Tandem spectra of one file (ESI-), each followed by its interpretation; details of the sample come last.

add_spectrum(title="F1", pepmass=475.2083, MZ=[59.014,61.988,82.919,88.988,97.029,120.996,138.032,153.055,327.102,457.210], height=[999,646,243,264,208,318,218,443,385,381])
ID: By mass alone: 153.055 C8H9O3-, 97.029 C5H5O2-, 59.014 C2H3O2-. No confident formula. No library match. Energy setting: 27.5.

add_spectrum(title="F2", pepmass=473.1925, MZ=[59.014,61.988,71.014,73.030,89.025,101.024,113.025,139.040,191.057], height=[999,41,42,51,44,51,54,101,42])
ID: By mass alone: 139.040 C7H7O3-, 113.025 C5H5O3-, 101.024 C4H5O3-, 73.030 C3H5O2-, 59.014 C2H3O2-. No confident formula. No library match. Energy setting: 27.5.

add_spectrum(title="F3", pepmass=473.1581, MZ=[59.014,61.988,71.014,89.024,101.024,113.025,119.035,167.071,179.056,391.232], height=[999,503,444,724,276,244,299,410,601,439], ion=["C2H3O2-","","C3H3O2-","C3H5O3-","C4H5O3-","C5H5O3-","C4H7O4-","C9H11O3-","C6H11O6-",""])
ID: Tentative composition C22H30ClO9-. Confidence 0.63. Energy setting: 27.5.

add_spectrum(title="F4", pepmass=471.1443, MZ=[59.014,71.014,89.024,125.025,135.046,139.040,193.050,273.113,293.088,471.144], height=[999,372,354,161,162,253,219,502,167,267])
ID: Tentative formulas, best first: C20H27N2O9S- (91% of fragment height). Assuming C20H27N2O9S-: peaks explained: 293.088 C11H17O9-, 193.050 C10H9O4-, 139.040 C7H7O3-, 135.046 C8H7O2-, 125.025 C6H5O3-, 89.024 C3H5O3-, 71.014 C3H3O2-, 59.014 C2H3O2-. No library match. Energy setting: 27.5.

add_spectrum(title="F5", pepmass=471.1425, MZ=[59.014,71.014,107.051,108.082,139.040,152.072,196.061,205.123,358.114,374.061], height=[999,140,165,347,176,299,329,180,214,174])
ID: By mass alone: 152.072 C8H10NO2-, 139.040 C7H7O3-, 108.082 C7H10N-, 107.051 C7H7O-, 71.014 C3H3O2-, 59.014 C2H3O2-. No confident formula. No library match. Energy setting: 27.5.

add_spectrum(title="F6", pepmass=468.1794, MZ=[57.034,59.014,61.988,96.960,127.040,191.056,400.177,418.187,436.197,450.214], height=[148,135,999,149,136,115,114,182,184,187], ion=["C3H5O-","C2H3O2-","","","C6H7O3-","C7H11O6-","C22H26NO6- (loss of CH5ClO)","C22H28NO7- (loss of CH3Cl)","",""])
ID: Tentative composition C23H31ClNO7-. Confidence 0.77. Energy setting: 27.5.

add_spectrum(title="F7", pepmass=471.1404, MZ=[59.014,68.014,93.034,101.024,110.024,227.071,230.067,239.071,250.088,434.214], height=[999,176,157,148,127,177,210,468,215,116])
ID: Tentative formulas, best first: C23H23N2O9- (93% of fragment height). If right, neutral C23H24N2O9, [M-H]-. Assuming C23H23N2O9-: fragment formulas: 250.088 C16H12NO2-, 239.071 C15H11O3-, 230.067 C9H12NO6-, 227.071 C14H11O3-, 110.024 C5H4NO2-, 101.024 C4H5O3-, 93.034 C6H5O-, 68.014 C3H2NO-, 59.014 C2H3O2-. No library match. Energy setting: 27.5.

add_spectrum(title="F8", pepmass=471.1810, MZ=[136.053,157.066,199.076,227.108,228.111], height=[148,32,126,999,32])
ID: Tentative formulas, best first: C21H31N2O8S- (93% of fragment height). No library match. Energy setting: 27.5.

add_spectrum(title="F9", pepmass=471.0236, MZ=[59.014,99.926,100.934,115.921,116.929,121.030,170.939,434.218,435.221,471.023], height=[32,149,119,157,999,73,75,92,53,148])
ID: Likely inorganic or metal-containing ion. Confidence 0.80. Energy setting: 27.5.

add_spectrum(title="F10", pepmass=467.1672, MZ=[57.034,59.014,161.072,175.088,189.067,191.056,203.083,305.114,323.125,353.088], height=[95,148,159,87,279,999,97,162,361,78], ion=["C3H5O-","C2H3O2-","C9H9N2O-","C10H11N2O-","C10H9N2O2-","C7H11O6-","C11H11N2O2-","C15H17N2O5- (loss of C6H10O5)","C15H19N2O6- (loss of C6H8O4)","C16H17O9- (loss of C5H10N2O)"])
ID: Tentative composition C21H27N2O10-. Confidence 0.63. Energy setting: 27.5.

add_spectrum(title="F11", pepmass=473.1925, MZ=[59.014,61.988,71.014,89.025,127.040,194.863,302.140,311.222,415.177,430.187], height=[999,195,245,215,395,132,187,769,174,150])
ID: Precursor loses HNCO to 430.187. By mass alone: 127.040 C6H7O3-, 89.025 C3H5O3-, 71.014 C3H3O2-, 59.014 C2H3O2-. No confident formula. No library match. Energy setting: 27.5.

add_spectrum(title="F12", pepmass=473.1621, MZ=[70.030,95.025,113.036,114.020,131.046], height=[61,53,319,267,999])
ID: By mass alone: 114.020 C4H4NO3-, 113.036 C4H5N2O2-, 95.025 C4H3N2O-, 70.030 C3H4NO-. Tentative formulas, best first: C29H21N4O3- (98% of fragment height). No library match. Energy setting: 27.5.

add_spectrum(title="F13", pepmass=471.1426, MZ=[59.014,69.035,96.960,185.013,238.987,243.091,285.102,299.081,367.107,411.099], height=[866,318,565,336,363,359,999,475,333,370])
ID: By mass alone: 69.035 C4H5O-, 59.014 C2H3O2-. No confident formula. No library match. Energy setting: 27.5.

add_spectrum(title="F14", pepmass=476.2781, MZ=[78.959,96.970,152.996,171.006,476.278], height=[999,86,181,191,577], ion=["O3P-","H2O4P-","C3H6O5P-","C3H8O6P-","precursor"])
ID: Likely GP-NAE 18:2, CCCCCC=CCC=CCCCCCCCC(=O)NCCOP(=O)(O)OCC(O)CO or a close isomer (C23H44NO7P, [M-H]-). Class: Glycerophospholipids. Confidence 0.78. Energy setting: 27.5.
Structure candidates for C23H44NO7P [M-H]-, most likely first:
- GP-NAE 18:2, CCCCCC=CCC=CCCCCCCCC(=O)NCCOP(=O)(O)OCC(O)CO, p=78%
- something else, p=22%

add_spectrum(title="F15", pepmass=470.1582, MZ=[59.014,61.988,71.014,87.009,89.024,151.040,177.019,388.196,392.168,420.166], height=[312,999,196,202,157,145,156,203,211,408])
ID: By mass alone: 89.024 C3H5O3-, 87.009 C3H3O3-, 71.014 C3H3O2-, 59.014 C2H3O2-. No confident formula. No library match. Energy setting: 27.5.

add_spectrum(title="F16", pepmass=471.1428, MZ=[59.014,61.988,71.014,82.954,84.951,121.030,161.045,258.089,273.113,435.166], height=[98,104,57,302,169,301,66,644,999,403], ion=["C2H3O2-","","C3H3O2-","ClO3-","","C7H5O2-","C6H9O5-","C15H14O4-•","C16H17O4- (loss of C6H11ClO5)","C22H27O9- (loss of HCl)"])
ID: Tentative composition C22H28ClO9-. Confidence 0.82. Energy setting: 27.5.

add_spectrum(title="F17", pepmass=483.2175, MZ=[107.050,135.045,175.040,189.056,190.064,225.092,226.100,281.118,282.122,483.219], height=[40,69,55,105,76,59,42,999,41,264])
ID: Tentative formulas, best first: C23H35N2O7S- (97% of fragment height). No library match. Energy setting: 27.5.

add_spectrum(title="F18", pepmass=482.2393, MZ=[59.014,61.988,173.046,258.796,326.214,397.219,464.023], height=[999,665,129,124,139,132,114], ion=["C2H3O2-","","C7H9O5-","","C21H28NO2- (loss of C3H8O7)","",""])
ID: Tentative composition C24H36NO9-. Confidence 0.51. Energy setting: 27.5.

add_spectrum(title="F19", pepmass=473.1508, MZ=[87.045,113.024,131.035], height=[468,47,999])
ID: By mass alone: 131.035 C5H7O4-, 87.045 C4H7O2-. No confident formula. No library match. Energy setting: 27.5.

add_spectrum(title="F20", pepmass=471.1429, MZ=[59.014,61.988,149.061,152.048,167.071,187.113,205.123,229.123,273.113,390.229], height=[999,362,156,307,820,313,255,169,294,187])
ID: By mass alone: 59.014 C2H3O2-. No confident formula. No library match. Energy setting: 27.5.

add_spectrum(title="F21", pepmass=475.3063, MZ=[121.029,122.037,123.045,125.025,137.024,166.027,167.035,405.264,406.268,475.306], height=[56,218,278,107,55,61,101,562,47,999], ion=["C7H5O2-","C7H6O2-•","C7H7O2-","C6H5O3-","C7H5O3-","C8H6O4-•","C8H7O4-","C24H37O5- (loss of C4H6O)","","precursor"])
ID: Tentative composition C28H43O6-. Confidence 0.81. Energy setting: 27.5.

add_spectrum(title="F22", pepmass=483.1871, MZ=[59.014,61.988,201.092], height=[999,37,89], ion=["C2H3O2-","","C13H13O2-"])
ID: Tentative composition C23H31O11-. Confidence 0.58. Energy setting: 27.5.

add_spectrum(title="F23", pepmass=475.1395, MZ=[82.954,93.035,137.024,209.118,279.066,291.066,306.090,307.061,322.084,337.108], height=[105,405,505,447,558,229,183,725,303,999], ion=["","C6H5O-","C7H5O3-","","C17H11O4- (loss of C10H12O4)","C18H11O4- (loss of C9H12O4)","C19H14O4-•","C18H11O5- (loss of C9H12O3)","C19H14O5-•","C20H17O5- (loss of C7H6O3)"])
ID: C27H23O8-; most likely C27H24O8 as [M-H]-. No structure assigned. Confidence 0.81. Energy setting: 27.5.
Structure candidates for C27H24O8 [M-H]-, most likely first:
- COc1cc(C2Oc3c(OC)cc(C=CC=O)cc3C2COC(=O)c2ccc(O)cc2)ccc1O, p=37%
- Guangsangon L, CC1=CC(c2cc(C=O)c(O)cc2O)C(C(=O)c2ccc(O)cc2O)C(c2ccc(O)cc2O)C1, p=30%
- something else, p=33%

add_spectrum(title="F24", pepmass=469.2018, MZ=[107.050,135.045,176.048,225.092,226.100,227.108,241.087,267.102,363.160,469.202], height=[80,185,44,75,116,46,56,64,98,999], ion=["C7H7O-","C8H7O2-","C10H8O3-•","C15H13O2-","C15H14O2-•","C15H15O2-","C15H13O3-","C17H15O3-","C23H23O4- (loss of C7H6O)","precursor"])
ID: Tentative composition C30H29O5-. Confidence 0.80. Energy setting: 27.5.

add_spectrum(title="F25", pepmass=474.1770, MZ=[254.095,255.098,269.118,270.122], height=[482,33,999,70], ion=["C16H14O3-•","","C17H17O3-",""])
ID: C24H28NO9-; most likely C24H29NO9 as [M-H]-. No structure assigned. Confidence 0.74. Energy setting: 27.5.

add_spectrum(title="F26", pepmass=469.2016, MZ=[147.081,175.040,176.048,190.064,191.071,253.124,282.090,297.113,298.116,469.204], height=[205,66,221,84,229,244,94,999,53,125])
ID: Tentative formulas, best first: C22H33N2O7S- (94% of fragment height). If right, neutral C22H34N2O7S, [M-H]-. Assuming C22H33N2O7S-: assigned ions: 297.113 C10H21N2O6S-, 191.071 C11H11O3-, 175.040 C10H7O3-, 147.081 C10H11O-. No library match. Energy setting: 27.5.

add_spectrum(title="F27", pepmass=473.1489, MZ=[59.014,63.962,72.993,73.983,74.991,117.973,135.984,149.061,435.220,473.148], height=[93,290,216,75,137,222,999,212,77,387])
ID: Tentative formulas, best first: C21H29O10S- (88% of fragment height). If right, neutral C21H30O10S, [M-H]-. Assuming C21H29O10S-: fragments: 149.061 C9H9O2-, 74.991 C2H3OS-, 72.993 C2HO3-, 59.014 C2H3O2-. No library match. Energy setting: 27.5.

add_spectrum(title="F28", pepmass=467.1864, MZ=[109.029,137.024,138.033,165.019,166.027,227.107,255.066,256.074,257.082,467.187], height=[43,328,44,274,46,33,75,94,202,999], ion=["C6H5O2-","C7H5O3-","C7H6O3-•","C8H5O4-","C8H6O4-•","C15H15O2-","C15H11O4-","C15H12O4-•","C15H13O4-","precursor"])
ID: Tentative composition C30H27O5-. Confidence 0.58. Energy setting: 27.5.

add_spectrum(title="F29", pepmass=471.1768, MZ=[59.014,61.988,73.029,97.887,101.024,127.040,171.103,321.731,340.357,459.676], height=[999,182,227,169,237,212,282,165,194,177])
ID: By mass alone: 171.103 C9H15O3-, 101.024 C4H5O3-, 73.029 C3H5O2-, 59.014 C2H3O2-. Tentative formulas, best first: C24H27N2O8- (58% of fragment height). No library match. Energy setting: 27.5.

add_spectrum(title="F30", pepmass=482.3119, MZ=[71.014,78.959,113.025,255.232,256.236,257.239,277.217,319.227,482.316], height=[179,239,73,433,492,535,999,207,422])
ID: By mass alone: 113.025 C5H5O3-, 71.014 C3H3O2-. No confident formula. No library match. Energy setting: 27.5.

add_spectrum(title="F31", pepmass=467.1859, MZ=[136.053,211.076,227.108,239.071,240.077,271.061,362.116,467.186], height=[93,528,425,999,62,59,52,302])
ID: Tentative formulas, best first: C30H27O5- (89% of fragment height); C22H31N2O7S- (92% of fragment height). If right, neutral C30H28O5, [M-H]-. Assuming C30H27O5-: main product ions: 271.061 C15H11O5-, 239.071 C15H11O3-, 227.108 C15H15O2-, 211.076 C14H11O2-. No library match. Energy setting: 27.5.

add_spectrum(title="F32", pepmass=473.1927, MZ=[59.014,61.946,112.016,127.040,141.853,219.167,302.140,350.023,358.691,430.185], height=[332,106,116,999,98,122,650,111,117,267], ion=["C2H3O2-","","C5H4O3-•","C6H7O3-","","","C17H20NO4- (loss of C7H9NO4)","","",""])
ID: Tentative composition C24H29N2O8-. Confidence 0.61. Energy setting: 27.5.
Structure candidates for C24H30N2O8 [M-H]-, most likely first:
- COC(=O)C1=CCC23CCC(C(C)(C=CC=C(C)C(=O)NC(N)=O)OC2=O)C3(OC(C)=O)CC1, p=35%
- CC(=O)NC1CC(=O)OC1C(O)C(=O)NC(CC(C)C)C1Cc2cccc(C(C)=O)c2C(=O)O1 (in silico), p=3%
- something else, p=62%

add_spectrum(title="F33", pepmass=475.2081, MZ=[59.014,61.988,71.014,101.024,113.024,119.050,193.014,313.072,343.082,415.233], height=[999,249,185,109,96,234,136,702,212,223], ion=["C2H3O2-","","C3H3O2-","C4H5O3-","C5H5O3-","C8H7O-","C9H5O5-","C17H13O6- (loss of C7H18N2O2)","C18H15O7- (loss of C6H16N2O)",""])
ID: Tentative composition C24H31N2O8-. Confidence 0.58. Energy setting: 27.5.

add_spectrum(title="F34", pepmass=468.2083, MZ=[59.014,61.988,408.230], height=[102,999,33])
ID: By mass alone: 59.014 C2H3O2-. No confident formula. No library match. Energy setting: 27.5.

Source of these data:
Organism listed for the study: Stemona japonica
Mass spectrometer: Q Exactive
Project: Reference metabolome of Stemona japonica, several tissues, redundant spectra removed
